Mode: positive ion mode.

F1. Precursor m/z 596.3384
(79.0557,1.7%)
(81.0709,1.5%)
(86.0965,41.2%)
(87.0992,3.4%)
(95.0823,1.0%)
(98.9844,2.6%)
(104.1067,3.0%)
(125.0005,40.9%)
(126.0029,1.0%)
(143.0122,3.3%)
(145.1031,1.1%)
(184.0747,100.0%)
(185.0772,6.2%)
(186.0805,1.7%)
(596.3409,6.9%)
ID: Candidate ion formulas, none certain: C30H50N3O7S+, score 0.11. By mass alone: 86.0965 C5H12N+. It comes off at 182 s.

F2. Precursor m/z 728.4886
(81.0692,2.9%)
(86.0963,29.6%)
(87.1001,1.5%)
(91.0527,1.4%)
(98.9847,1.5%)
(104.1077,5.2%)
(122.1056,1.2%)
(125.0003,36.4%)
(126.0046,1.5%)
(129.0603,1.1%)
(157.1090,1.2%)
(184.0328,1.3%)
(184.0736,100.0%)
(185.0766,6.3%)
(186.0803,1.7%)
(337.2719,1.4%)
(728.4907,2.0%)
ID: By mass alone: 104.1077 C5H14NO+, 86.0963 C5H12N+. It comes off at 243 s.

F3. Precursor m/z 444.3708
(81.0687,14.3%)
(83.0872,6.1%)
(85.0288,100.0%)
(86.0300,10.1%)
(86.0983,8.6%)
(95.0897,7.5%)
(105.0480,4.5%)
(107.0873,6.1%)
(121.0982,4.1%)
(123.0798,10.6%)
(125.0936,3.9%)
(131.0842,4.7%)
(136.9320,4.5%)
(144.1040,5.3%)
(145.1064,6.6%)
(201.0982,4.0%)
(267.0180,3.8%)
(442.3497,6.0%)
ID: The ion is C25H50NO5+. A better scan would help confirm this. Confidence 0.91. It comes off at 179 s.
Peak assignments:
81.0687 = C6H9+
83.0872 = C6H11+
85.0288 = C4H5O2+
107.0873 = C8H11+
123.0798 = C8H11O+
131.0842 = C10H11+

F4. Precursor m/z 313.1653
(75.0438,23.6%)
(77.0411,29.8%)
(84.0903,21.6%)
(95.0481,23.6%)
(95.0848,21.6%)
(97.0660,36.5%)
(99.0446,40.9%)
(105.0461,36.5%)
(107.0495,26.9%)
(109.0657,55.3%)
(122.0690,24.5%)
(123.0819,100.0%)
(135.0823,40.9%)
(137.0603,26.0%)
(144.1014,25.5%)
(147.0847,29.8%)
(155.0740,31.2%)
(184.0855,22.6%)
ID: Best ion formula, uncertain: C16H25O6+. A better scan would help confirm this. It comes off at 147 s.

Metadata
Organism or sample type: Mus musculus
MS platform: maXis
Study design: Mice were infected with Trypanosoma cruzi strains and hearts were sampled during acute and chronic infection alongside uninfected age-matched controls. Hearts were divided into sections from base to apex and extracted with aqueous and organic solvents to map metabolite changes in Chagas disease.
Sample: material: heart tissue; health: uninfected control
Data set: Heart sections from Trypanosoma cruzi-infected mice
